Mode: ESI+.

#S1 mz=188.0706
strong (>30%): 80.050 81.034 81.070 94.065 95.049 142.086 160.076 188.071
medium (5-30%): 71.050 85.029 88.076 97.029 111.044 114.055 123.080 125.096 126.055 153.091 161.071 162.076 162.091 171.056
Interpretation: Best ion formula, uncertain: C11H10NO2+. RT 0.3 min.

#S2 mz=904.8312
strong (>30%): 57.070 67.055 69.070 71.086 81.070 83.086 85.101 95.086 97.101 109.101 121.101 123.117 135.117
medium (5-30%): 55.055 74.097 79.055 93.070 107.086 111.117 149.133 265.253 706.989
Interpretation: Best ion formula, uncertain: C57H110NO6+. RT 8.1 min.
Annotated peaks: 55.055 = C4H7+; 57.070 = C4H9+; 67.055 = C5H7+; 69.070 = C5H9+; 71.086 = C5H11+; 79.055 = C6H7+; 81.070 = C6H9+; 83.086 = C6H11+; 85.101 = C6H13+; 93.070 = C7H9+; 95.086 = C7H11+; 97.101 = C7H13+; 107.086 = C8H11+; 109.101 = C8H13+; 111.117 = C8H15+; 121.101 = C9H13+; 123.117 = C9H15+; 135.117 = C10H15+; 149.133 = C11H17+; 265.253 = C18H33O+

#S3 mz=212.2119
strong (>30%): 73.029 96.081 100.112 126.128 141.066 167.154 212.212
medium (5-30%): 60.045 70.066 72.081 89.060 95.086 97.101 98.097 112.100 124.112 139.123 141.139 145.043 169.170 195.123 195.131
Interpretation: Best ion formula, uncertain: C12H26N3+. (p = 0.58). RT 8.1 min.
Annotated peaks: 70.066 = C4H8N+; 72.081 = C4H10N+; 95.086 = C7H11+; 96.081 = C6H10N+; 97.101 = C7H13+; 98.097 = C6H12N+; 100.112 = C6H14N+; 124.112 = C8H14N+ (C4H12N2 lost); 126.128 = C8H16N+ (C4H10N2 lost); 139.123 = C8H15N2+ (C4H11N lost); 141.139 = C8H17N2+ (C4H9N lost); 167.154 = C10H19N2+ (C2H7N lost); 169.170 = C10H21N2+ (C2H5N lost); 212.212 = C12H26N3+ precursor

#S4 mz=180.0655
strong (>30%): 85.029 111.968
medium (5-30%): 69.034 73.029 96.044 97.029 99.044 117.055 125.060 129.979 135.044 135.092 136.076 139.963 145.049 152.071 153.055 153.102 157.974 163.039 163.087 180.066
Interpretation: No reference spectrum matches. No confident formula. Mass differences fit NH3 to 163.039, HCN to 153.055, CO to 152.071, CH3NO to 135.044. Small ions: 153.055 C8H9O3+, 136.076 C8H10NO+, 125.060 C7H9O2+, 99.044 C5H7O2+, 97.029 C5H5O2+, 96.044 C5H6NO+, 85.029 C4H5O2+, 73.029 C3H5O2+, 69.034 C4H5O+. RT 0.5 min.

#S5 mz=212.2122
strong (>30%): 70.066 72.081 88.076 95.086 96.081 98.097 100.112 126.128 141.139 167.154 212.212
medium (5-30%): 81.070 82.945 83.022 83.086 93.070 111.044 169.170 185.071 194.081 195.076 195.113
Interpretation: Best ion formula, uncertain: C12H26N3+. This ion alone may not settle the call. (p = 0.89). RT 4.5 min.
Annotated peaks: 70.066 = C4H8N+; 72.081 = C4H10N+; 81.070 = C6H9+; 83.086 = C6H11+; 93.070 = C7H9+; 95.086 = C7H11+; 96.081 = C6H10N+; 98.097 = C6H12N+; 100.112 = C6H14N+; 126.128 = C8H16N+ (C4H10N2 lost); 141.139 = C8H17N2+ (C4H9N lost); 167.154 = C10H19N2+ (C2H7N lost); 169.170 = C10H21N2+ (C2H5N lost); 212.212 = C12H26N3+ precursor

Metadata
Mass spectrometer: Q Exactive
Run type: blank
Method: no injection blank
